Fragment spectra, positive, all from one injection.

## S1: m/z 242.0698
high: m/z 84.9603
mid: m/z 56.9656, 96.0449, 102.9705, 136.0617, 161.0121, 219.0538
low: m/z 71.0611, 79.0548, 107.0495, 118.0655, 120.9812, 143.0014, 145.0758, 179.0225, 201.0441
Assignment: Reads as calcium adduct ion (CaC9H16NO4+). Confidence 0.87. RT 1.8 min.

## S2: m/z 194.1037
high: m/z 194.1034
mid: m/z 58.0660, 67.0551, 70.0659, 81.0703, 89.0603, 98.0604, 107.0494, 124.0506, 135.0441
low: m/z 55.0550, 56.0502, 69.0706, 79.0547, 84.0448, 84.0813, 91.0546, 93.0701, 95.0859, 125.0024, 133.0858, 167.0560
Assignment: Ion formula probably C8H12N5O+. This spectrum alone may not be enough to confirm it. Confidence 0.73. RT 1.8 min.
Peak formulas, by exact mass: 194.1034 C8H12N5O+ precursor; 124.0506 C5H6N3O+; 98.0604 C5H8NO+; 84.0813 C5H10N+; 84.0448 C4H6NO+; 70.0659 C4H8N+; 69.0706 C5H9+; 67.0551 C5H7+; 58.0660 C3H8N+; 56.0502 C3H6N+; 55.0550 C4H7+

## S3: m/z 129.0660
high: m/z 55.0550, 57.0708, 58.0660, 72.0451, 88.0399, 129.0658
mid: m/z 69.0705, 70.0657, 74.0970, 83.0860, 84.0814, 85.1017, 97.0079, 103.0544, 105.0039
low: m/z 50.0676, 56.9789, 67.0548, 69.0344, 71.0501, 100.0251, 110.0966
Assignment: Ion formula probably C5H9N2O2+. Confidence 0.84. RT 1.6 min.
Peak formulas, by exact mass: 129.0658 C5H9N2O2+ precursor; 88.0399 C3H6NO2+; 72.0451 C3H6NO+; 71.0501 C4H7O+; 70.0657 C4H8N+; 69.0344 C4H5O+; 58.0660 C3H8N+; 57.0708 C4H9+; 55.0550 C4H7+

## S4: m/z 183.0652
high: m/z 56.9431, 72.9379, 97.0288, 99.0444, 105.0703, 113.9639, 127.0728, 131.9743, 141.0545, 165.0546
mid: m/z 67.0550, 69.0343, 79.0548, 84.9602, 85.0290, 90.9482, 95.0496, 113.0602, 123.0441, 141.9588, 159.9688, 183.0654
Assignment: C9H11O4+; most likely C9H10O4 as [M+H]+. No structure assigned. Confidence 0.86. RT 1.8 min.
Peak formulas, by exact mass: 183.0654 C9H11O4+ precursor; 165.0546 C9H9O3+; 141.0545 C7H9O3+; 123.0441 C7H7O2+; 113.0602 C6H9O2+; 105.0703 C8H9+; 99.0444 C5H7O2+; 97.0288 C5H5O2+; 95.0496 C6H7O+; 85.0290 C4H5O2+; 79.0548 C6H7+; 69.0343 C4H5O+; 67.0550 C5H7+

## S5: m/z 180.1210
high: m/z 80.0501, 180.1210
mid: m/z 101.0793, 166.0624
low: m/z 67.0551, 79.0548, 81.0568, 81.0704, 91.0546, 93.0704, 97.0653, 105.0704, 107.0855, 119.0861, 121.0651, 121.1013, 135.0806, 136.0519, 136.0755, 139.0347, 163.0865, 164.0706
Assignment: No annotation. RT 1.8 min.

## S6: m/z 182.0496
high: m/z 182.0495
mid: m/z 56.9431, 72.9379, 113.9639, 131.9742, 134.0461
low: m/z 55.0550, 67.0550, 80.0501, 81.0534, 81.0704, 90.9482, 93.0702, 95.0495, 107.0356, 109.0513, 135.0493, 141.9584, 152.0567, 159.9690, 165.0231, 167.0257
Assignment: [M+H]+ of C6H7N5S; a weak lead is 6-Methylthioguanine, CSc1nc(N)nc2[nH]cnc12 or something close to it. RT 1.6 min.

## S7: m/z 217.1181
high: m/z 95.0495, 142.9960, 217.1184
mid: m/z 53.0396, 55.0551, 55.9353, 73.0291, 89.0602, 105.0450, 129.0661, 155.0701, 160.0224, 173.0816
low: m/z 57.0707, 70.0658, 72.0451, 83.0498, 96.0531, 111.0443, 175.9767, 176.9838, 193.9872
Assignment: Ion formula probably C9H17N2O4+. This spectrum alone may not be enough to confirm it. Confidence 0.71. RT 1.7 min.
Structure candidates for C9H16N2O4 [M+H]+, most likely first: prolylthreonine, CC(O)C(NC(=O)C1CCCN1)C(=O)O (0.39); not listed (0.61)
Peak formulas, by exact mass: 217.1184 C9H17N2O4+ precursor; 173.0816 C8H13O4+; 155.0701 C8H11O3+; 129.0661 C5H9N2O2+; 111.0443 C6H7O2+; 105.0450 C6H5N2+; 95.0495 C6H7O+; 89.0602 C4H9O2+; 83.0498 C5H7O+; 73.0291 C3H5O2+; 72.0451 C3H6NO+; 70.0658 C4H8N+; 57.0707 C4H9+; 55.0551 C4H7+; 53.0396 C4H5+

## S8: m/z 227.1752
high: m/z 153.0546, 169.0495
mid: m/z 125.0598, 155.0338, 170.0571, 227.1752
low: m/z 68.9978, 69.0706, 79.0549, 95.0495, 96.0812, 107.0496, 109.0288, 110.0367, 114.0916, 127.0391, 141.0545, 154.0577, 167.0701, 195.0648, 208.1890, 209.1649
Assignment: The ion is C12H23N2O2+. This ion alone may not settle the call. Much of the strong signal is not assigned to this ion. RT 1.7 min.

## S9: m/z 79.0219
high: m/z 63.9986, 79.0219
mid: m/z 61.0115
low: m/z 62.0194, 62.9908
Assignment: Ion formula probably C2H7OS+. Confidence 0.90. RT 1.6 min.
Structure candidates for C2H6OS [M+H]+, most likely first: Dimethyl sulfoxide, C[S+](C)[O-] (0.31); 2-Mercaptoethanol, OCCS (0.04); not listed (0.65)
Peak formulas, by exact mass: 79.0219 C2H7OS+ precursor; 62.9908 CH3OS+; 61.0115 C2H5S+

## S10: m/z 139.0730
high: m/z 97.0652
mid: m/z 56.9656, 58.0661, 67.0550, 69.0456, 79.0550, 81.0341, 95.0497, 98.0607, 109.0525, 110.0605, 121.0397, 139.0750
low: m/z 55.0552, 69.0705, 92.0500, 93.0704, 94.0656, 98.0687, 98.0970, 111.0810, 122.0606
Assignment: The ion is C6H12NaO2+. This ion alone may not settle the call. RT 1.8 min.

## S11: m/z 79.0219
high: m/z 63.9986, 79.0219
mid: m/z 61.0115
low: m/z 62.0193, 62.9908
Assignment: Ion formula probably C2H7OS+. Confidence 0.90. RT 1.7 min.
Structure candidates for C2H6OS [M+H]+, most likely first: Dimethyl sulfoxide, C[S+](C)[O-] (0.31); 2-Mercaptoethanol, OCCS (0.04); not listed (0.65)
Peak formulas, by exact mass: 79.0219 C2H7OS+ precursor; 61.0115 C2H5S+

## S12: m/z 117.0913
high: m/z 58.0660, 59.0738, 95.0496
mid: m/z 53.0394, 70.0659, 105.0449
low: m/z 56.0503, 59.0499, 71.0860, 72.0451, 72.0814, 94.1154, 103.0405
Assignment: Small ions: 72.0814 C4H10N+, 72.0451 C3H6NO+. RT 1.7 min.

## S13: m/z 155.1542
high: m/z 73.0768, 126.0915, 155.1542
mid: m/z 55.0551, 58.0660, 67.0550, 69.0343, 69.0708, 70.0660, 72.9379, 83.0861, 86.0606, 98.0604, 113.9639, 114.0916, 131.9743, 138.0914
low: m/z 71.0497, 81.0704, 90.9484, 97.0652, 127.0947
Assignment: The ion is C9H19N2+. This ion alone may not settle the call. RT 1.7 min.

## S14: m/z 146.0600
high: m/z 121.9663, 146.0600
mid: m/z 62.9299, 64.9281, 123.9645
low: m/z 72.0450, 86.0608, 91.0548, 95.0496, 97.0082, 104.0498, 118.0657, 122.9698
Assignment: Ion formula probably C9H8NO+. This ion alone may not settle the call. Much of the strong signal is not assigned to this ion. RT 1.8 min.

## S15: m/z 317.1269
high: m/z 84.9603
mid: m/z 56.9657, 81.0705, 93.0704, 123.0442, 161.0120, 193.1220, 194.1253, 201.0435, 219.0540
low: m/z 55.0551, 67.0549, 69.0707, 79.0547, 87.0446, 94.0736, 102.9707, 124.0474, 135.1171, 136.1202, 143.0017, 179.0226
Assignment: Small ions: 135.1171 C10H15+, 123.0442 C7H7O2+, 93.0704 C7H9+, 87.0446 C4H7O2+, 81.0705 C6H9+, 79.0547 C6H7+. RT 1.8 min.

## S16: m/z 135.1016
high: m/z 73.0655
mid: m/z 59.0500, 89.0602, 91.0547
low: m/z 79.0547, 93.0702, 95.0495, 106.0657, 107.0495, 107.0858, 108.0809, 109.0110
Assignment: Ion formula probably C6H15O3+. This ion alone may not settle the call. Confidence 0.78. RT 1.7 min.
Peak formulas, by exact mass: 89.0602 C4H9O2+; 73.0655 C4H9O+; 59.0500 C3H7O+

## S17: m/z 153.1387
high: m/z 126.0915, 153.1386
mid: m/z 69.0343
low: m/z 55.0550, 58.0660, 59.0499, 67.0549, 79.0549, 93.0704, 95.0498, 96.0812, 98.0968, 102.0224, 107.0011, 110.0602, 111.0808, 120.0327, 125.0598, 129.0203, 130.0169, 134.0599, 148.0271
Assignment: Ion formula probably C9H17N2+. This spectrum alone may not be enough to confirm it. RT 1.6 min.

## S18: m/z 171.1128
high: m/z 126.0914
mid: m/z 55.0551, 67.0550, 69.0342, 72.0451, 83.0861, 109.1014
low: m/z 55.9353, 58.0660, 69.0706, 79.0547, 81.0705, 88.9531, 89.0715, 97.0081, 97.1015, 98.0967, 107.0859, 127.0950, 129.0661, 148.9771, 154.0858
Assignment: C8H15N2O2+; most likely C8H14N2O2 as [M+H]+. No structure assigned. Confidence 0.77. RT 1.6 min.
Peak formulas, by exact mass: 154.0858 C8H12NO2+; 129.0661 C5H9N2O2+; 126.0914 C7H12NO+; 98.0967 C6H12N+; 97.1015 C7H13+; 89.0715 C3H9N2O+; 83.0861 C6H11+; 81.0705 C6H9+; 79.0547 C6H7+; 72.0451 C3H6NO+; 69.0706 C5H9+; 69.0342 C4H5O+; 67.0550 C5H7+; 58.0660 C3H8N+; 55.0551 C4H7+

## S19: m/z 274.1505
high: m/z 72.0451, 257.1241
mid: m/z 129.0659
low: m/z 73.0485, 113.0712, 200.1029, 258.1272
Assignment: Ion formula probably C10H20N5O4+. Confidence 0.66. RT 1.8 min.
Structure candidates for C10H16N4O4 [M+NH4]+, most likely first: CN1C(=O)N(C)C2OC3C(OC21)N(C)C(=O)N3C (in silico) (0.14); not listed (0.86)
Peak formulas, by exact mass: 129.0659 C5H9N2O2+; 113.0712 C5H9N2O+; 72.0451 C3H6NO+

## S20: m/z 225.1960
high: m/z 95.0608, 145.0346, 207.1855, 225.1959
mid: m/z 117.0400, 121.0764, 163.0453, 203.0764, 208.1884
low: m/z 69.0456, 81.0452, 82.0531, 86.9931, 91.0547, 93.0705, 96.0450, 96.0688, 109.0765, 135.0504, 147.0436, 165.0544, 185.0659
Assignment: Ion formula probably C13H25N2O+. Confidence 0.65. RT 1.8 min.
Structure candidates for C13H24N2O [M+H]+, most likely first: 1-(1H-imidazol-2-yl)decan-1-ol, CCCCCCCCCC(O)c1ncc[nH]1 (0.41); not listed (0.59)
Peak formulas, by exact mass: 225.1959 C13H25N2O+ precursor; 207.1855 C13H23N2+; 121.0764 C7H9N2+; 109.0765 C6H9N2+; 96.0450 C5H6NO+; 95.0608 C5H7N2+; 93.0705 C7H9+; 91.0547 C7H7+; 81.0452 C4H5N2+; 69.0456 C3H5N2+

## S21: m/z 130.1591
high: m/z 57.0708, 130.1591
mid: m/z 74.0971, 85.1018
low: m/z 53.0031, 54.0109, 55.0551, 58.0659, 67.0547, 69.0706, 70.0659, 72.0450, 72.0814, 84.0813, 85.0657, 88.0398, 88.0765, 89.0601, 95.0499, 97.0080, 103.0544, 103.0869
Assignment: Ion formula probably C8H20N+. Likely class: Organonitrogen compounds. Confidence 0.78. RT 1.8 min.
Peak formulas, by exact mass: 130.1591 C8H20N+ precursor; 85.1018 C6H13+; 74.0971 C4H12N+; 72.0814 C4H10N+; 69.0706 C5H9+; 58.0659 C3H8N+; 57.0708 C4H9+; 55.0551 C4H7+

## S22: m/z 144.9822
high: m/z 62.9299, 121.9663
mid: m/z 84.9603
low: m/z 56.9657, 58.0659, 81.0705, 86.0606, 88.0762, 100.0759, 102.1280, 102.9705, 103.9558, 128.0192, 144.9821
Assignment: Reads as iron adduct ion (FeC3H7NO2+). Confidence 0.97. RT 1.7 min.

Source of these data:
Organism listed for the study: Water
Preparation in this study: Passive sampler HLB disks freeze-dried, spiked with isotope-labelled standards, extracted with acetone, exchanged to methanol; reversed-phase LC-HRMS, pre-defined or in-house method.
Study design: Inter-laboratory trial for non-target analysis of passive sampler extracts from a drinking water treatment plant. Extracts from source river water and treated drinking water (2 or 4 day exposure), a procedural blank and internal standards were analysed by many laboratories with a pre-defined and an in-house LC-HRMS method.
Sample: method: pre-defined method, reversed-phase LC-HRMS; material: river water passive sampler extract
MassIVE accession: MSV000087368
